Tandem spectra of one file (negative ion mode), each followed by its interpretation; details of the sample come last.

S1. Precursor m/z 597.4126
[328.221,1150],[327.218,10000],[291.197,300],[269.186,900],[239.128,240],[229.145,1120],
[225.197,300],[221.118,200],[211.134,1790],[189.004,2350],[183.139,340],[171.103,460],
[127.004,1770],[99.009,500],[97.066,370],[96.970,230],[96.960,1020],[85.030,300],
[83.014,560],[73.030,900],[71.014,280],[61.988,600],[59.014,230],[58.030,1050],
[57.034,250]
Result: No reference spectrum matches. Formula candidates: C32H57N2O8- 0.24. Small ions: 127.004 C5H3O4-, 83.014 C4H3O2-, 73.030 C3H5O2-, 58.030 C2H4NO-. Energy setting: 27.5.

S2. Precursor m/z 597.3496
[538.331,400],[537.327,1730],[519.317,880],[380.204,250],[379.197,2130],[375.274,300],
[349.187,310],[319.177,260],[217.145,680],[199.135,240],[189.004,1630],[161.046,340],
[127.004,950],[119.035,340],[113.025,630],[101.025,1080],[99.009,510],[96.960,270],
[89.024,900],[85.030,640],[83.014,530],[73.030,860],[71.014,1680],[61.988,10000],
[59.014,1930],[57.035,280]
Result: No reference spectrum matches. Formula candidates: C29H49N4O9- 0.27. Small ions: 127.004 C5H3O4-, 113.025 C5H5O3-, 101.025 C4H5O3-, 99.009 C4H3O3-, 89.024 C3H5O3-, 85.030 C4H5O2-, 83.014 C4H3O2-, 73.030 C3H5O2-, 71.014 C3H3O2-, 59.014 C2H3O2-. Energy setting: 27.5.

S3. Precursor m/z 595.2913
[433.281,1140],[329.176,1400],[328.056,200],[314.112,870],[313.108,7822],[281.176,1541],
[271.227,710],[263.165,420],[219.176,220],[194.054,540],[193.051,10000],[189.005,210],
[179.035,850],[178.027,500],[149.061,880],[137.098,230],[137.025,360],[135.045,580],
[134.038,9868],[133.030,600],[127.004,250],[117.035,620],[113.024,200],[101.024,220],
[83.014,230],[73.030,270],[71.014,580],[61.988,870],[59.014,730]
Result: Best ion formula, uncertain: C34H43O9-. Confidence 0.57. Energy setting: 27.5.
Assigned peaks: 59.014: C2H3O2-; 71.014: C3H3O2-; 117.035: C8H5O-; 133.030: C8H5O2-; 134.038: C8H6O2-•; 135.045: C8H7O2-; 149.061: C9H9O2-; 179.035: C9H7O4-; 193.051: C10H9O4-; 263.165: C16H23O3-; 281.176: C16H25O4-; 313.108: C18H17O5-; 329.176: C20H25O4-

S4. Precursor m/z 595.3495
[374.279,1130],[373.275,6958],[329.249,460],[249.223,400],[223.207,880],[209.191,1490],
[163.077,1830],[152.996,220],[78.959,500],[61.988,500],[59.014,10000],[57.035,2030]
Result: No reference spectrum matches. Formula candidates: C33H47N4O6- 0.11. Small ions: 59.014 C2H3O2-, 57.035 C3H5O-. Energy setting: 27.5.

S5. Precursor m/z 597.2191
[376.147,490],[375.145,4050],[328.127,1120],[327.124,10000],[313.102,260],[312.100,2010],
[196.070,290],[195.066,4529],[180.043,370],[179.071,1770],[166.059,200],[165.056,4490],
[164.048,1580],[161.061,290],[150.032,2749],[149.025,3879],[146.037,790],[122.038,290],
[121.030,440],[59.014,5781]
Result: [M+CH3COO]- of C26H34O12; a weak lead is Citrusin A, COc1cc(C=CCO)ccc1OC(CO)C(O)c1ccc(OC2OC(CO)C(O)C(O)C2O)c(OC)c1 or something close to it. Likely class: Lignan glycosides. Confidence 0.53. Energy setting: 27.5.
Assigned peaks: 59.014: C2H3O2-; 121.030: C7H5O2-; 149.025: C8H5O3-; 150.032: C8H6O3-•; 164.048: C9H8O3-•; 165.056: C9H9O3-; 179.071: C10H11O3-; 195.066: C10H11O4-; 312.100: C18H16O5-•; 327.124: C19H19O5-; 375.145: C20H23O7-
Candidates for C26H34O12 [M+CH3COO]-, with the chance of each: Citrusin A, COc1cc(C=CCO)ccc1OC(CO)C(O)c1ccc(OC2OC(CO)C(O)C(O)C2O)c(OC)c1 53%; COc1ccc(C=CCO)cc1OC(CO)C(O)c1ccc(OC2OC(CO)C(O)C(O)C2O)c(OC)c1 8%; COc1cc(C(O)C(CO)Oc2ccc(C=CCOC3OC(CO)C(O)C(O)C3O)cc2OC)ccc1O 3%; something else 36%

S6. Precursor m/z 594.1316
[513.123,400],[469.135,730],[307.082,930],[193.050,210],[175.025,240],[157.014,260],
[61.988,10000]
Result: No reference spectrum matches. No confident formula. Energy setting: 27.5.

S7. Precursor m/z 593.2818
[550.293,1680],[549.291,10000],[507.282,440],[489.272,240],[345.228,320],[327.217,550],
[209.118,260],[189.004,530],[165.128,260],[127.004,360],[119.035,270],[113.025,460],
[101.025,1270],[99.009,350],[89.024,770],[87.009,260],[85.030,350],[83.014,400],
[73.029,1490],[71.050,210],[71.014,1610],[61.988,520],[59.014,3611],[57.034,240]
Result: C27H45O14-; most likely C27H46O14 as [M-H]-. No structure assigned. Confidence 0.88. Energy setting: 27.5.
Assigned peaks: 59.014: C2H3O2-; 71.014: C3H3O2-; 73.029: C3H5O2-; 83.014: C4H3O2-; 89.024: C3H5O3-; 101.025: C4H5O3-; 113.025: C5H5O3-; 189.004: C6H5O7-; 507.282: C24H43O11- (loss of C3H2O3); 549.291: C26H45O12- (loss of CO2)

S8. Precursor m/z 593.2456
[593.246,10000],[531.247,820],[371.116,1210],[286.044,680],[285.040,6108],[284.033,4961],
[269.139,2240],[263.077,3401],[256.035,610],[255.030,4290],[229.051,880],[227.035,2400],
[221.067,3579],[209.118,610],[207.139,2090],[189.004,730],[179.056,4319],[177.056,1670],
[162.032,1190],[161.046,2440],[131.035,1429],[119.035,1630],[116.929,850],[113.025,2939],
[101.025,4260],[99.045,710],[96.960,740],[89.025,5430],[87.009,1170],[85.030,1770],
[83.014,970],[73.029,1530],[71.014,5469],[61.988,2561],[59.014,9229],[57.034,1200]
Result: Best ion formula, uncertain: C26H41O15-. Confidence 0.59. Energy setting: 27.5.
Assigned peaks: 57.034: C3H5O-; 59.014: C2H3O2-; 71.014: C3H3O2-; 73.029: C3H5O2-; 83.014: C4H3O2-; 85.030: C4H5O2-; 87.009: C3H3O3-; 89.025: C3H5O3-; 99.045: C5H7O2-; 101.025: C4H5O3-; 113.025: C5H5O3-; 119.035: C4H7O4-; 131.035: C5H7O4-; 161.046: C6H9O5-; 162.032: C9H6O3-•; 177.056: C10H9O3-; 179.056: C6H11O6-; 189.004: C6H5O7-; 207.139: C13H19O2-; 209.118: C12H17O3-; 221.067: C8H13O7-; 227.035: C13H7O4-; 229.051: C13H9O4-; 263.077: C10H15O8-; 269.139: C14H21O5-; 284.033: C15H8O6-•; 285.040: C15H9O6-; 531.247: C25H39O12- (loss of CH2O3); 593.246: precursor

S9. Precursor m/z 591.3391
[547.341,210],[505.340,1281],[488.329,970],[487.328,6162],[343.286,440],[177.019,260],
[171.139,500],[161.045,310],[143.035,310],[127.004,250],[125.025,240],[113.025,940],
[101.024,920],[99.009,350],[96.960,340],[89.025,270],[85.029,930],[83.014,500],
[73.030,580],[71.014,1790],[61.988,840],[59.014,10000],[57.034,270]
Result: C29H51O12-; most likely C29H52O12 as [M-H]-. No structure assigned. Confidence 0.89. Energy setting: 27.5.
Assigned peaks: 59.014: C2H3O2-; 71.014: C3H3O2-; 73.030: C3H5O2-; 83.014: C4H3O2-; 85.029: C4H5O2-; 101.024: C4H5O3-; 113.025: C5H5O3-; 171.139: C10H19O2-; 343.286: C20H39O4-; 487.328: C26H47O8-; 505.340: C26H49O9- (loss of C3H2O3)

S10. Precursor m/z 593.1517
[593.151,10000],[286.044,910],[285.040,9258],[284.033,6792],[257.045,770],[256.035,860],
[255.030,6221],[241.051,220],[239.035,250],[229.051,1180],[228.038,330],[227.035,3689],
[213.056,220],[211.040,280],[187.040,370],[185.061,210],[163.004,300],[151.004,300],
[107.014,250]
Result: [M-H]- of C27H30O15; a weak lead is kaempferol-3-O-rutinoside, CC1OC(OCC2OC(Oc3c(-c4ccc(O)cc4)oc4cc(O)cc(O)c4c3=O)C(O)C(O)C2O)C(O)C(O)C1O or something close to it. Likely class: Flavonoids. Confidence 0.67. Energy setting: 27.5.
Assigned peaks: 227.035: C13H7O4-; 229.051: C13H9O4-; 257.045: C14H9O5-; 284.033: C15H8O6-•; 285.040: C15H9O6-; 593.151: precursor
Candidates for C27H30O15 [M-H]-, with the chance of each: kaempferol-3-O-rutinoside, CC1OC(OCC2OC(Oc3c(-c4ccc(O)cc4)oc4cc(O)cc(O)c4c3=O)C(O)C(O)C2O)C(O)C(O)C1O 67%; Kaempferol-3-O-glucoside-3''-rhamnoside, CC1OC(OC2C(O)C(CO)OC(Oc3c(-c4ccc(O)cc4)oc4cc(O)cc(O)c4c3=O)C2O)C(O)C(O)C1O 3%; Kaempferol-7-O-neohesperidoside, CC1OC(OC2C(Oc3c(-c4ccc(O)cc4)oc4cc(O)cc(O)c4c3=O)OC(CO)C(O)C2O)C(O)C(O)C1O 3%; something else 27%

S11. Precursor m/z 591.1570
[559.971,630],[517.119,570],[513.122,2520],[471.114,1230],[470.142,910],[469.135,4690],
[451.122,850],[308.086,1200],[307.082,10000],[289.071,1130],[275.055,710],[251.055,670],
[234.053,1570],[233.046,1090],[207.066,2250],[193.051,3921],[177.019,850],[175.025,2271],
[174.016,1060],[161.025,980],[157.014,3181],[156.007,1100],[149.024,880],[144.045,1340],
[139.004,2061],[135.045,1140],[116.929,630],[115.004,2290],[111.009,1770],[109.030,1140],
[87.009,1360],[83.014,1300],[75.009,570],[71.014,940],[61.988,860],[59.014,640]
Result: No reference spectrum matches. No confident formula. Small ions: 115.004 C4H3O4-, 111.009 C5H3O3-, 109.030 C6H5O2-, 87.009 C3H3O3-, 83.014 C4H3O2-, 75.009 C2H3O3-, 71.014 C3H3O2-, 59.014 C2H3O2-. Energy setting: 27.5.

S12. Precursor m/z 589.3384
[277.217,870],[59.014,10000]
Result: Best ion formula, uncertain: C33H49O9-. Confidence 0.53. Energy setting: 27.5.
Assigned peaks: 59.014: C2H3O2-; 277.217: C18H29O2-

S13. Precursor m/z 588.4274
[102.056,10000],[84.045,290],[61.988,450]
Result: Best ion formula, uncertain: C35H58NO6-. Confidence 0.51. Energy setting: 27.5.
Assigned peaks: 102.056: C4H8NO2-

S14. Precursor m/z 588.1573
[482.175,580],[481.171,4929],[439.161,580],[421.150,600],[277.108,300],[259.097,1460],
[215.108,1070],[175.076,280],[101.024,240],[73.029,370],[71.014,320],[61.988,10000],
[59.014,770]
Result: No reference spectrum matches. Formula candidates: C24H30NO16- 0.89. If C24H30NO16-: peaks explained: 481.171 C23H29O11-, 439.161 C21H27O10-, 421.150 C21H25O9-, 259.097 C15H15O4-, 215.108 C14H15O2-, 59.014 C2H3O2-. Energy setting: 27.5.

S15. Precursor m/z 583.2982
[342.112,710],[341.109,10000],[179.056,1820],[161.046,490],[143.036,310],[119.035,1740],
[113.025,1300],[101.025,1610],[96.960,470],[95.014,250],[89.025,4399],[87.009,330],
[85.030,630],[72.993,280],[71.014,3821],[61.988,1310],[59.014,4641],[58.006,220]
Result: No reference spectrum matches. Formula candidates: C25H48N2O11P- 0.29; C27H43N4O10- 0.18. Small ions: 119.035 C4H7O4-, 113.025 C5H5O3-, 101.025 C4H5O3-, 89.025 C3H5O3-, 85.030 C4H5O2-, 71.014 C3H3O2-, 59.014 C2H3O2-. Energy setting: 27.5.

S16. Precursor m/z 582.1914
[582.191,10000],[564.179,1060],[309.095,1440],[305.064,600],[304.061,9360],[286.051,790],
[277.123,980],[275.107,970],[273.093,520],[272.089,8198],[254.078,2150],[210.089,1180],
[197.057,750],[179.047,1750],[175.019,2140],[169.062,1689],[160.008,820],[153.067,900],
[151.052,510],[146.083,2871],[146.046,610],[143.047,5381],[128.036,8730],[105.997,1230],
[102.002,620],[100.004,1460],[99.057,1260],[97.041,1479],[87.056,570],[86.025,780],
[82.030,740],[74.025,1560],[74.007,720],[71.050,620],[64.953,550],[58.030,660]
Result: C21H36N5O10S2-; most likely C21H37N5O10S2 as [M-H]-. No structure assigned. Confidence 0.76. Energy setting: 27.5.
Assigned peaks: 58.030: C2H4NO-; 64.953: HS2-; 71.050: C4H7O-; 74.007: C2H4NS-; 74.025: C2H4NO2-; 82.030: C4H4NO-; 86.025: C3H4NO2-; 87.056: C3H7N2O-; 97.041: C4H5N2O-; 99.057: C4H7N2O-; 100.004: C3H2NO3-; 102.002: C3H4NOS-; 105.997: C2H4NO2S-; 128.036: C5H6NO3-; 143.047: C5H7N2O3-; 146.046: C5H8NO4-; 146.083: C6H12NO3-; 151.052: C7H7N2O2-; 153.067: C7H9N2O2-; 160.008: C5H6NO3S-; 169.062: C7H9N2O3-; 179.047: C8H7N2O3-; 197.057: C8H9N2O4-; 210.089: C9H12N3O3-; 254.078: C10H12N3O5-; 272.089: C10H14N3O6-; 564.179: C21H34N5O9S2- (loss of H2O); 582.191: precursor

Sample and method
Organism listed for the study: Coriandrum sativum
Instrument: Q Exactive
Dataset: Reference metabolome of Coriandrum sativum, several tissues, redundant spectra removed
